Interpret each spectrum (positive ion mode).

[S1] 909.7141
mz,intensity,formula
293.2101,3,
577.5192,8,
605.4743,9,C35H66NaO6+
631.4910,14,
653.4728,1,C39H66NaO6+
869.7214,1,
887.5633,1,
887.7274,2,
904.7567,18,
909.7139,100,C55H98NaO8+ precursor
Composition C55H98NaO8+; not identified further. Class: Glycerolipids. This ion alone may not settle the call. Observed at 9.1 min.

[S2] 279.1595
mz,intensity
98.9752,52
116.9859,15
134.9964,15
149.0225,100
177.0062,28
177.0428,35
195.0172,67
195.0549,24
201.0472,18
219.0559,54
Composition C16H23O4+; not identified further. Some main peaks are unassigned, so the spectrum may be mixed. Observed at 9.3 min.

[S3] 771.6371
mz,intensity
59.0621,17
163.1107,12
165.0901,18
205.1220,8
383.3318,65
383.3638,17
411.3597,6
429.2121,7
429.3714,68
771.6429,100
Ion formula probably C44H88N2O6P+. A better scan would help confirm this. Observed at 9.7 min.

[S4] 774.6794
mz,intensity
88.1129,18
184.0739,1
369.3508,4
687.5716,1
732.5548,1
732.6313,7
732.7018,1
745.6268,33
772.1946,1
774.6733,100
Mass differences fit C3H6 to 732.6313. Low-mass fragments fit 88.1129 C5H14N+. Observed at 9.5 min.

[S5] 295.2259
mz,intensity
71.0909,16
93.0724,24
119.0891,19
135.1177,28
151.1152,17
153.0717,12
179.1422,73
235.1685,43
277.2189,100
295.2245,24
Ion formula probably C18H31O3+. Possibly formed in the source. Observed at 9.5 min.

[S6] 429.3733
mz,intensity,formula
163.1121,10,C11H15O+
165.0921,53,C10H13O2+
177.0945,8,
187.1120,4,C13H15O+
189.1246,4,
191.1092,11,
203.1006,4,
205.1239,12,C13H17O2+
303.2351,5,
429.3727,100,C29H49O2+ precursor
Composition C29H49O2+; not identified further. A better scan would help confirm this. Observed at 8.9 min.

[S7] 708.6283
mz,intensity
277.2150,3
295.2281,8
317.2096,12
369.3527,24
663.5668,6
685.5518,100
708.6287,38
Composition C47H82NO3+; not identified further. A better scan would help confirm this. Some main peaks are unassigned, so the spectrum may be mixed. Observed at 9.5 min.

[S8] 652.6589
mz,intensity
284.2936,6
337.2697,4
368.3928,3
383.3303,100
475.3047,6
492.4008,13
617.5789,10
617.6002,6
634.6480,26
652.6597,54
Ion formula probably C42H86NO3+. Some main peaks are unassigned, so the spectrum may be mixed. Observed at 9.2 min.

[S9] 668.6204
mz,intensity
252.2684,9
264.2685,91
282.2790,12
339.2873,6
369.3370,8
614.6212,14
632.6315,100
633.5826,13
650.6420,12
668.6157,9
Ion formula probably C41H82NO5+. Observed at 9.0 min.

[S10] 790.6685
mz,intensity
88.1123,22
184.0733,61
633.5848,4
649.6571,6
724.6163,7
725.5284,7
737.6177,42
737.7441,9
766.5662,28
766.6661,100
Ion formula probably C45H93NO7P+. A better scan would help confirm this. Observed at 8.9 min.

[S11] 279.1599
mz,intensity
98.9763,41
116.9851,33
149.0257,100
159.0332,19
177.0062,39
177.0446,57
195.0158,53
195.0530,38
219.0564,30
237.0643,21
Composition C16H23O4+; not identified further. Some main peaks are unassigned, so the spectrum may be mixed. Observed at 9.6 min.

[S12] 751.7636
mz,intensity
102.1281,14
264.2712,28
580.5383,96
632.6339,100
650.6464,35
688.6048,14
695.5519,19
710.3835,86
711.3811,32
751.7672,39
Low-mass fragments fit 102.1281 C6H16N+. Observed at 9.0 min.

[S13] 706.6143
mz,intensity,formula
147.1167,3,
303.2346,4,
367.3370,100,C27H43+
369.3525,80,C27H45+
385.3475,7,C27H45O+
644.6432,11,
671.5767,21,C47H75O2+
679.6165,72,
680.6189,5,
706.6132,29,C47H80NO3+ precursor
Likely the lipid CE 20:4;O (C47H76O3, [M+NH4]+). Observed at 9.3 min.

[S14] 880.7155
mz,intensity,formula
184.0728,27,
711.5703,4,C42H80O6P+
735.5698,9,C44H80O6P+
759.5724,4,
771.6468,6,
788.6139,6,
846.5690,3,
846.6918,88,C52H95O6P+•
877.8973,3,
880.7158,100,C52H99NO7P+ precursor
Ion C52H99NO7P+, likely [M+H]+ of C52H98NO7P; structure open. Class: Glycerophospholipids. Observed at 9.2 min.

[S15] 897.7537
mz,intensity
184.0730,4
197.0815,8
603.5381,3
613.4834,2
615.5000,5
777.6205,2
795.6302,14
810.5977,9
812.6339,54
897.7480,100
Ion formula probably C55H102NaO7+. A better scan would help confirm this. Observed at 9.5 min.

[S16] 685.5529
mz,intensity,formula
161.1331,1,
243.2093,1,
277.2176,6,C18H29O2+
295.2271,7,C18H31O3+
317.2085,11,C18H30NaO3+
369.3511,45,
370.3597,2,
478.3899,3,
663.5667,10,
685.5532,100,C45H74NaO3+ precursor
Ion C45H74NaO3+, likely [M+Na]+ of C45H74O3; structure open. Class: Steroids and steroid derivatives. Observed at 9.5 min.

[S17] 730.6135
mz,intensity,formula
147.1162,3,
161.1326,3,
243.2095,3,
327.2347,3,
367.3346,17,C27H43+
369.3517,100,C27H45+
385.3459,3,
685.5551,4,C47H73O3+
695.5732,11,C49H75O2+
730.6126,23,C49H80NO3+ precursor
Likely the lipid CE 22:6;O (C49H76O3, [M+NH4]+). Observed at 9.2 min.

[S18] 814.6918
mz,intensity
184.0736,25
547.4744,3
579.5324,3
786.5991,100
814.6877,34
Ion formula probably C51H92NO6+. A better scan would help confirm this. Some main peaks are unassigned, so the spectrum may be mixed. Observed at 9.6 min.

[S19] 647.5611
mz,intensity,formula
332.3196,1,
341.3051,18,C21H41O3+
360.3508,2,
607.5655,64,
612.5958,18,
642.4049,2,
642.5043,2,
642.6039,9,
647.5579,100,C39H76NaO5+ precursor
Ion formula probably C39H76NaO5+. Observed at 8.9 min.

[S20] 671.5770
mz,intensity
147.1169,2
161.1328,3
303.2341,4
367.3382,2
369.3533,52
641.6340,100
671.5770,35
Ion formula probably C47H75O2+. Some main peaks are unassigned, so the spectrum may be mixed. Observed at 9.3 min.

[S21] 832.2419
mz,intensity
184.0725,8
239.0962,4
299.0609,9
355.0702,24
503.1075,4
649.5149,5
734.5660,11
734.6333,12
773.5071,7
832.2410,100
Reads as siloxane background ion. Observed at 9.0 min.

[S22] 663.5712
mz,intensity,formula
135.1181,3,
147.1165,4,
161.1320,3,
179.1426,3,
243.2110,2,
277.2164,12,C18H29O2+
295.2266,30,C18H31O3+
369.3523,100,C27H45+
478.3877,13,
663.5670,22,C45H75O3+ precursor
Ion C45H75O3+, likely [M+H]+ of C45H74O3; structure open. Class: Steroids and steroid derivatives. Observed at 9.5 min.
Ranked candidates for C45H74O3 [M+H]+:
  0.14 CCCCCc1oc(CCCCCCC(=O)OC2CCC3(C)C(=CCC4C3CCC3(C)C(C(C)CCCC(C)C)CCC43)C2)c(C)c1C
  0.86 something else

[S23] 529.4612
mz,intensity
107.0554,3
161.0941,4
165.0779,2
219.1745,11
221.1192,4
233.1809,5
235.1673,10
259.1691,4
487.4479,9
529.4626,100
Ion formula probably C35H61O3+. A better scan would help confirm this. Observed at 9.0 min.

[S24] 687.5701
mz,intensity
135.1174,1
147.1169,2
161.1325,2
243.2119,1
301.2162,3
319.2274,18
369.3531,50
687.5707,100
Ranked ion formulas (unconfirmed): C40H80O6P+ 0.45; C47H75O3+ 0.24. Observed at 9.4 min.

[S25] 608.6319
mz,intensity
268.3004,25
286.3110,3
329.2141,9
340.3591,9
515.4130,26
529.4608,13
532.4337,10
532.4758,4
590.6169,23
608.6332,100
Composition C40H82NO2+; not identified further. Observed at 9.0 min.

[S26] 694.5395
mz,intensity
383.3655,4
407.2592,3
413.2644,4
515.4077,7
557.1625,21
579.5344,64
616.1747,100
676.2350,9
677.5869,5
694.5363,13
Composition C37H77NO8P+; not identified further. Some main peaks are unassigned, so the spectrum may be mixed. Observed at 9.6 min.

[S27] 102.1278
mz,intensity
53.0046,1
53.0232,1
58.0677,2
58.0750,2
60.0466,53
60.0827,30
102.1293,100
Ion formula probably C6H16N+. Observed at 8.9 min.

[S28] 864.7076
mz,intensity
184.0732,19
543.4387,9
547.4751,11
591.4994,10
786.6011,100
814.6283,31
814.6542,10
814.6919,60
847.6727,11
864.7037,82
Ion formula probably C55H94NO6+. Observed at 9.6 min.

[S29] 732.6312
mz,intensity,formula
161.1326,4,C12H17+
184.0727,6,
203.1801,4,C15H23+
301.2165,5,C20H29O2+
319.2273,24,C20H31O3+
367.3448,5,
369.3521,64,C27H45+
411.3687,6,
687.5726,11,C47H75O3+
732.6298,100,C49H82NO3+ precursor
A weak lead: CE 22:5;O, C49H78O3, [M+NH4]+. Observed at 9.5 min.

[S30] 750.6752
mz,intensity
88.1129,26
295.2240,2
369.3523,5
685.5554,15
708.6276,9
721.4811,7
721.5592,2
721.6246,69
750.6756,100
Mass differences fit C3H6 to 708.6276. Low-mass fragments fit 88.1129 C5H14N+. Observed at 9.5 min.

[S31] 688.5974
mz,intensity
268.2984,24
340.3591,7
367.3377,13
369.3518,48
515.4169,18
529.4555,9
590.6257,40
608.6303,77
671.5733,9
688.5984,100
Mass differences fit NH3 to 671.5733, HPO3 to 608.6303. Observed at 9.0 min.

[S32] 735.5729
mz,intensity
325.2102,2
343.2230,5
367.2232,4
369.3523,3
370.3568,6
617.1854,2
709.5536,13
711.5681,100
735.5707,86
Ion formula probably C49H76NaO3+. This ion alone may not settle the call. Observed at 9.2 min.

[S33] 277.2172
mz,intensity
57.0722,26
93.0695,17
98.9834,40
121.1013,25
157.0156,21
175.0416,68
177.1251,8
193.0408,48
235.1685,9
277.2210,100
Low-mass fragments fit 121.1013 C9H13+, 93.0695 C7H9+. Observed at 9.5 min.

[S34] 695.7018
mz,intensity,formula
264.2685,32,C18H34N+
282.2766,7,
369.3523,21,C27H45+
580.5389,100,
608.6371,12,C40H82NO2+
632.6355,86,C42H82NO2+
650.6473,35,C42H84NO3+
688.5231,13,
688.5997,49,
695.7068,11,C44H91N2O3+ precursor
Ion formula probably C44H91N2O3+. Observed at 9.0 min.

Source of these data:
Source: Mus musculus
Study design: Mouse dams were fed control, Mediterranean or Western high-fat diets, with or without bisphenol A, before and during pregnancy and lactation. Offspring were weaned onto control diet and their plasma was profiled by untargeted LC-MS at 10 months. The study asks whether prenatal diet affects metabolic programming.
Sample: time: 10 months; material: plasma; treatment: maternal Western high-fat diet, no BPA
Data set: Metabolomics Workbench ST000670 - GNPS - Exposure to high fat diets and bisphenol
